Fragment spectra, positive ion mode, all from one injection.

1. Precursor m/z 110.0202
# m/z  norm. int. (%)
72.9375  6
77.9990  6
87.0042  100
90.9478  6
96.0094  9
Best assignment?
Probably not a sample metabolite as such: magnesium adduct ion, MgC2H4N3O+. Retention 655 s.

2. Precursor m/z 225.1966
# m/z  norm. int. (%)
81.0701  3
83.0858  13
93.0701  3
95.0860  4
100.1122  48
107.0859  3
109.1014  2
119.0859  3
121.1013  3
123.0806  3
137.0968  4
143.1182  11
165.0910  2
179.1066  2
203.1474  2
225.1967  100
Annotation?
Tentatively Dicyclohexylurea, O=C(NC1CCCCC1)NC1CCCCC1 (C13H24N2O, [M+H]+). Retention 656 s.
Peak formulas, by exact mass: 81.0701: C6H9+ | 83.0858: C6H11+ | 93.0701: C7H9+ | 95.0860: C7H11+ | 100.1122: C6H14N+ | 107.0859: C8H11+ | 109.1014: C8H13+ | 119.0859: C9H11+ | 121.1013: C9H13+ | 123.0806: C8H11O+ | 137.0968: C9H13O+ loss of C4H12N2 | 143.1182: C7H15N2O+ loss of C6H10 | 225.1967: C13H25N2O+ (precursor)
Structure candidates for C13H24N2O [M+H]+, most likely first: 69% Dicyclohexylurea, O=C(NC1CCCCC1)NC1CCCCC1 | 31% none of these

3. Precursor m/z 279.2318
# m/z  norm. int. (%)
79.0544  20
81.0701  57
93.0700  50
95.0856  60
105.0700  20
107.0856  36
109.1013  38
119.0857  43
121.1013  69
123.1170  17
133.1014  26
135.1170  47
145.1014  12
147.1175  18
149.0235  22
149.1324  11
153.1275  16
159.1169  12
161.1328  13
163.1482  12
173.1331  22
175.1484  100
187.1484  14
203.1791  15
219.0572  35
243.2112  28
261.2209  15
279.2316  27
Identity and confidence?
Composition C18H31O2+; not identified further. A better scan would help confirm this. Retention 658 s.
Peak formulas, by exact mass: 79.0544: C6H7+ | 81.0701: C6H9+ | 93.0700: C7H9+ | 95.0856: C7H11+ | 105.0700: C8H9+ | 107.0856: C8H11+ | 109.1013: C8H13+ | 119.0857: C9H11+ | 121.1013: C9H13+ | 123.1170: C9H15+ | 133.1014: C10H13+ | 135.1170: C10H15+ | 145.1014: C11H13+ | 147.1175: C11H15+ | 149.1324: C11H17+ | 153.1275: C10H17O+ | 161.1328: C12H17+ | 163.1482: C12H19+ | 175.1484: C13H19+ | 203.1791: C15H23+ loss of C3H8O2 | 243.2112: C18H27+ loss of 2 H2O | 261.2209: C18H29O+ loss of H2O | 279.2316: C18H31O2+ (precursor)

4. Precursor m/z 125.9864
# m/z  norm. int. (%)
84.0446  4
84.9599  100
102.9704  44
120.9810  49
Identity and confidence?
Probably not a sample metabolite as such: calcium adduct ion, CaC3H4NO2+. Retention 660 s.

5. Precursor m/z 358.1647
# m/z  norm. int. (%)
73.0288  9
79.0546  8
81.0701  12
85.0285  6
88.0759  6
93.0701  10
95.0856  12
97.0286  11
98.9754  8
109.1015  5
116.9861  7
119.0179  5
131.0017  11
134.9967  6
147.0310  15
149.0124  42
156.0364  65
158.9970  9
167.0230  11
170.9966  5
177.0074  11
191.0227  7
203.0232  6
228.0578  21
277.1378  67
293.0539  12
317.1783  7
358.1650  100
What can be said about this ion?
Low-mass fragments fit 109.1015 C8H13+, 97.0286 C5H5O2+, 95.0856 C7H11+, 93.0701 C7H9+, 88.0759 C4H10NO+, 85.0285 C4H5O2+, 81.0701 C6H9+, 79.0546 C6H7+, 73.0288 C3H5O2+. Retention 666 s.

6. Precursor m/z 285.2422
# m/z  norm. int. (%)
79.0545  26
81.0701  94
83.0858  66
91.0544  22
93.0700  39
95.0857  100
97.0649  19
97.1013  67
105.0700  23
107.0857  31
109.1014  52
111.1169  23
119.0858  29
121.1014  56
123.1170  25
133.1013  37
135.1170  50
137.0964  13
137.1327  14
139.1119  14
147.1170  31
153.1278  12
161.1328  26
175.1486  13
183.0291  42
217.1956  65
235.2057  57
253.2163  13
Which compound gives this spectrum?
Composition C17H33O3+; not identified further. Retention 667 s.
Peak formulas, by exact mass: 79.0545: C6H7+ | 81.0701: C6H9+ | 83.0858: C6H11+ | 91.0544: C7H7+ | 93.0700: C7H9+ | 95.0857: C7H11+ | 97.0649: C6H9O+ | 97.1013: C7H13+ | 105.0700: C8H9+ | 107.0857: C8H11+ | 109.1014: C8H13+ | 111.1169: C8H15+ | 119.0858: C9H11+ | 121.1014: C9H13+ | 123.1170: C9H15+ | 133.1013: C10H13+ | 135.1170: C10H15+ | 137.0964: C9H13O+ | 137.1327: C10H17+ | 139.1119: C9H15O+ | 147.1170: C11H15+ | 153.1278: C10H17O+ | 217.1956: C16H25+ loss of CH8O3 | 235.2057: C16H27O+ loss of CH6O2 | 253.2163: C16H29O2+ loss of CH4O

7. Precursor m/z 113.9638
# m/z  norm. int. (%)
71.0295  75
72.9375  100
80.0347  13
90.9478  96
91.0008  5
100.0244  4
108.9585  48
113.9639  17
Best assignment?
Probably not a sample metabolite as such: iron adduct ion, FeC2H4NO+. Retention 669 s.

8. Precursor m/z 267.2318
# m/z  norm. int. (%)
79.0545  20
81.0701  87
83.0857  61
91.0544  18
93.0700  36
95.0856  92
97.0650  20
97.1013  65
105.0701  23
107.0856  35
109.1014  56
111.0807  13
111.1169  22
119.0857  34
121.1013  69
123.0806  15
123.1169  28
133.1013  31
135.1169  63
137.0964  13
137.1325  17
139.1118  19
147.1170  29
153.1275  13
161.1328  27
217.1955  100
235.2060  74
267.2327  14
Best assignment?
Composition C17H31O2+; not identified further. Retention 670 s.
Peak formulas, by exact mass: 79.0545: C6H7+ | 81.0701: C6H9+ | 83.0857: C6H11+ | 91.0544: C7H7+ | 93.0700: C7H9+ | 95.0856: C7H11+ | 97.0650: C6H9O+ | 97.1013: C7H13+ | 105.0701: C8H9+ | 107.0856: C8H11+ | 109.1014: C8H13+ | 111.0807: C7H11O+ | 111.1169: C8H15+ | 119.0857: C9H11+ | 121.1013: C9H13+ | 123.0806: C8H11O+ | 123.1169: C9H15+ | 133.1013: C10H13+ | 135.1169: C10H15+ | 137.0964: C9H13O+ | 137.1325: C10H17+ | 139.1118: C9H15O+ | 153.1275: C10H17O+ | 217.1955: C16H25+ loss of CH6O2 | 235.2060: C16H27O+ loss of CH4O | 267.2327: C17H31O2+ (precursor)

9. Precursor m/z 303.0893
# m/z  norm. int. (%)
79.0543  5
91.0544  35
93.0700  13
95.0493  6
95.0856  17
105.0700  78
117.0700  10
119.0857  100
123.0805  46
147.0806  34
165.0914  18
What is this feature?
Ion formula probably C16H15O6+. Retention 671 s.
Peak formulas, by exact mass: 79.0543: C6H7+ | 91.0544: C7H7+ | 93.0700: C7H9+ | 95.0493: C6H7O+ | 105.0700: C8H9+ | 117.0700: C9H9+ | 119.0857: C9H11+ | 123.0805: C8H11O+ | 147.0806: C10H11O+

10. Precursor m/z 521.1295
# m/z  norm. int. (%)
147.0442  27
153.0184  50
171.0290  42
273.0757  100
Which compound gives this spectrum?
[M+H]+ of C24H24O13; a weak lead is O=C(O)CC(=O)OCC1OC(Oc2cc(O)c3c(c2)OC(c2ccc(O)cc2)CC3=O)C(O)C(O)C1O or something close to it. Retention 673 s.
Peak formulas, by exact mass: 147.0442: C9H7O2+ | 153.0184: C7H5O4+ | 171.0290: C7H7O5+ | 273.0757: C15H13O5+
Structure candidates for C24H24O13 [M+H]+, most likely first: 34% O=C(O)CC(=O)OCC1OC(Oc2cc(O)c3c(c2)OC(c2ccc(O)cc2)CC3=O)C(O)C(O)C1O | 4% O=C(O)CC(=O)OCC1OC(Oc2ccc(C3CC(=O)c4c(O)cc(O)cc4O3)cc2)C(O)C(O)C1O (in silico) | 62% none of these

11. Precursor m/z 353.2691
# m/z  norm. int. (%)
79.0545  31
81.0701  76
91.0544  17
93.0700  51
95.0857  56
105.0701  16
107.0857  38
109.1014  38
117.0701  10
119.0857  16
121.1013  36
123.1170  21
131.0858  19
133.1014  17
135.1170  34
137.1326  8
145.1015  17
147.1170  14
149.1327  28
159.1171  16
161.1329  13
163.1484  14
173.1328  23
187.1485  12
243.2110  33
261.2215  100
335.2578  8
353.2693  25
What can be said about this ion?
Tentatively the lipid MG 18:3 (C21H36O4, [M+H]+). Retention 675 s.
Peak formulas, by exact mass: 79.0545: C6H7+ | 81.0701: C6H9+ | 91.0544: C7H7+ | 93.0700: C7H9+ | 95.0857: C7H11+ | 105.0701: C8H9+ | 107.0857: C8H11+ | 109.1014: C8H13+ | 117.0701: C9H9+ | 119.0857: C9H11+ | 121.1013: C9H13+ | 123.1170: C9H15+ | 131.0858: C10H11+ | 133.1014: C10H13+ | 135.1170: C10H15+ | 137.1326: C10H17+ | 145.1015: C11H13+ | 147.1170: C11H15+ | 149.1327: C11H17+ | 159.1171: C12H15+ | 161.1329: C12H17+ | 163.1484: C12H19+ | 173.1328: C13H17+ | 187.1485: C14H19+ | 243.2110: C18H27+ | 261.2215: C18H29O+ loss of C3H8O3 | 335.2578: C21H35O3+ loss of H2O | 353.2693: C21H37O4+ (precursor)

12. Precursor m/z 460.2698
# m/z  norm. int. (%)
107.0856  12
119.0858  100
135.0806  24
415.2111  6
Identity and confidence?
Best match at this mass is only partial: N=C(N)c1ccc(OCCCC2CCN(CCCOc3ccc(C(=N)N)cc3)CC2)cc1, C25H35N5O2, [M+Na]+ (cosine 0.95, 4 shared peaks). Candidate ion formulas, none certain: C26H38NO6+, score 0.84. Assuming C26H38NO6+: main product ions: 415.2111 C24H31O6+, 135.0806 C9H11O+, 119.0858 C9H11+, 107.0856 C8H11+. Retention 676 s.

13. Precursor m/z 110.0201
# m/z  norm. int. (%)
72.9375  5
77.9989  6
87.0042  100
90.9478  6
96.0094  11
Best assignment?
Probably not a sample metabolite as such: magnesium adduct ion, MgC2H4N3O+. Retention 678 s.

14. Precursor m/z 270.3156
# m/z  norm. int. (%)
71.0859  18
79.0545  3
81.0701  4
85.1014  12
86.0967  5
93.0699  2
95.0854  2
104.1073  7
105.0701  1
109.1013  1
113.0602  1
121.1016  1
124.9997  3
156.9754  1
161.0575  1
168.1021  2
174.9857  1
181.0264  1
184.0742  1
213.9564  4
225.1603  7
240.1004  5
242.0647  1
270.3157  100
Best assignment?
Composition C18H40N+; not identified further. Retention 682 s.

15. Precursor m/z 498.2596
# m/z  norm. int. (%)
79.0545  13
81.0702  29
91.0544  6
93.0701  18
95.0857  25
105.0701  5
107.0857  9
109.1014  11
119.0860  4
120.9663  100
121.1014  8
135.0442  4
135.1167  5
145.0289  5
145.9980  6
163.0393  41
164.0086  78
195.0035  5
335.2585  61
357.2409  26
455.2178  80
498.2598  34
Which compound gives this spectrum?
Composition C23H42NNaO7P+; not identified further. Retention 683 s.
Peak formulas, by exact mass: 79.0545: C6H7+ | 81.0702: C6H9+ | 91.0544: C7H7+ | 93.0701: C7H9+ | 95.0857: C7H11+ | 105.0701: C8H9+ | 107.0857: C8H11+ | 109.1014: C8H13+ | 119.0860: C9H11+ | 121.1014: C9H13+ | 135.0442: C8H7O2+ | 135.1167: C10H15+ | 145.0289: C9H5O2+ | 145.9980: C2H6NNaO3P+ | 163.0393: C9H7O3+ | 164.0086: C2H8NNaO4P+ | 195.0035: C3H9NaO6P+ | 335.2585: C21H35O3+ | 455.2178: C21H37NaO7P+ loss of C2H5N | 498.2598: C23H42NNaO7P+ (precursor)

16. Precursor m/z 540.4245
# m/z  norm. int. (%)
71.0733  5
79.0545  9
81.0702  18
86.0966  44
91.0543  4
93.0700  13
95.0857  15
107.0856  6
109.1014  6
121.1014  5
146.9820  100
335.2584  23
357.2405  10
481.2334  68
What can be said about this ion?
Composition C31H58NO6+; not identified further. A better scan would help confirm this. Some main peaks are unassigned, so the spectrum may be mixed. Retention 683 s.

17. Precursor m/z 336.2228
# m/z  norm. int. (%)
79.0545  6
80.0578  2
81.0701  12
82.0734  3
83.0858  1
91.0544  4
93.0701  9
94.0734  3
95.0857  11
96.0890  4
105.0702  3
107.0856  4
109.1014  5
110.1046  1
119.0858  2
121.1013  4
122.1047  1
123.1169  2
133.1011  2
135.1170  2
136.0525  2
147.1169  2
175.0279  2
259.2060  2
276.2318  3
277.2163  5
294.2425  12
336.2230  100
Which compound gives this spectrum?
C18H32NaO4+; most likely C18H32O4 as [M+Na]+. No structure assigned. What was isolated is the M+1 isotope of that ion. Retention 683 s.

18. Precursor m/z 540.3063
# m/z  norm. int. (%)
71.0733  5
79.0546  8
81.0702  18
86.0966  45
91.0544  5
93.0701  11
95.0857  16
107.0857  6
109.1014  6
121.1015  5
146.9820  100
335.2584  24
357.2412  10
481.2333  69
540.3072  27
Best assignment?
Tentatively the lipid LPC 18:3 (C26H48NO7P, [M+Na]+). Retention 683 s.
Peak formulas, by exact mass: 79.0546: C6H7+ | 81.0702: C6H9+ | 86.0966: C5H12N+ | 91.0544: C7H7+ | 93.0701: C7H9+ | 95.0857: C7H11+ | 107.0857: C8H11+ | 109.1014: C8H13+ | 121.1015: C9H13+ | 146.9820: C2H5NaO4P+ | 335.2584: C21H35O3+ | 481.2333: C23H39NaO7P+ loss of C3H9N | 540.3072: C26H48NNaO7P+ (precursor)

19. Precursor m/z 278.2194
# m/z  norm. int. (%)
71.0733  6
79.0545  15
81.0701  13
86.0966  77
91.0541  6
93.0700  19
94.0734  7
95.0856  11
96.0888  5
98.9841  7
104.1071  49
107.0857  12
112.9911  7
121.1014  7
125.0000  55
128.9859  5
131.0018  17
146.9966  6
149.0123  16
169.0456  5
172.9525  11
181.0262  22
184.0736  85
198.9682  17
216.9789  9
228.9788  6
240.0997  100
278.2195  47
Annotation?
Low-mass fragments fit 104.1071 C5H14NO+, 95.0856 C7H11+, 86.0966 C5H12N+, 81.0701 C6H9+. Possible markers: 104.1071 (choline). Retention 684 s.

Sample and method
Organism listed for the study: Solanum lycopersicum
MS platform: Q Exactive
Method: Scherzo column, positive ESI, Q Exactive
Extract: methanol-water (1:1)
Project: Tomato Endophyte Positive Mode
